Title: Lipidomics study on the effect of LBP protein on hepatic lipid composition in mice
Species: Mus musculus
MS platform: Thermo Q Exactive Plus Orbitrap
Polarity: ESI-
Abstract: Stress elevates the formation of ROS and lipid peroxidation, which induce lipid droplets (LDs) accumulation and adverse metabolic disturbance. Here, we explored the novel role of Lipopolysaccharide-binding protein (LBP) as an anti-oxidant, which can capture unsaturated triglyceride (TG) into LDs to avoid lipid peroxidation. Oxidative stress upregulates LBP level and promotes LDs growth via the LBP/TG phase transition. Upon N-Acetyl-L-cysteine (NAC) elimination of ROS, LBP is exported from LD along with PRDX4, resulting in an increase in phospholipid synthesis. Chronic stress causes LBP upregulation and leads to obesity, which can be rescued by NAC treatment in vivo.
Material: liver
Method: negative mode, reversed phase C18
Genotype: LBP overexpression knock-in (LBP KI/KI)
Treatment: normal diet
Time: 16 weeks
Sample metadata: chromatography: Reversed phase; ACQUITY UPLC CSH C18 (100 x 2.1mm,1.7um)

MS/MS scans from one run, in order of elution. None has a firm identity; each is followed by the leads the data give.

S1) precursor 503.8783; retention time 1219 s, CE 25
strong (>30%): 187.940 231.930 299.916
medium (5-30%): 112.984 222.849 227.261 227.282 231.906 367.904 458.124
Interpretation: Reads as inorganic or metal-containing ion.

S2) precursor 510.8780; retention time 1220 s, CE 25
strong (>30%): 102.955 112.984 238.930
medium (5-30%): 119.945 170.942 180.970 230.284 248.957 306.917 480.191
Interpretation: Reads as inorganic or metal-containing ion.

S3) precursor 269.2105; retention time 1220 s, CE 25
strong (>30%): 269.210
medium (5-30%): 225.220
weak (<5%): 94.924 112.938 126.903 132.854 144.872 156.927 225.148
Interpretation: Tentative composition C16H29O3-.

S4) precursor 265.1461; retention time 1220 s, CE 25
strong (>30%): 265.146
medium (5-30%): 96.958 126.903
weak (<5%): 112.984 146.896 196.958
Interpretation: Reads as inorganic or metal-containing ion.

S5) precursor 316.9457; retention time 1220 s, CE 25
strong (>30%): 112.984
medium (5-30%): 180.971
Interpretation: Reads as inorganic or metal-containing ion.

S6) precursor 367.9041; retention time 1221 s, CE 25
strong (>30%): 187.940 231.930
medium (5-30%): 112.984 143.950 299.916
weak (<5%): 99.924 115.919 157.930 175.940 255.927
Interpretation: Reads as inorganic or metal-containing ion.

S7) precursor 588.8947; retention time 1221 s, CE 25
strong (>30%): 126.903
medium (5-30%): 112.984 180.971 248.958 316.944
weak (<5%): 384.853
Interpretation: Reads as inorganic or metal-containing ion.

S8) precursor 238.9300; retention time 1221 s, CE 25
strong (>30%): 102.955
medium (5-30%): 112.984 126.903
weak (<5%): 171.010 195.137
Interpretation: Reads as inorganic or metal-containing ion. This scan alone may not settle the call.
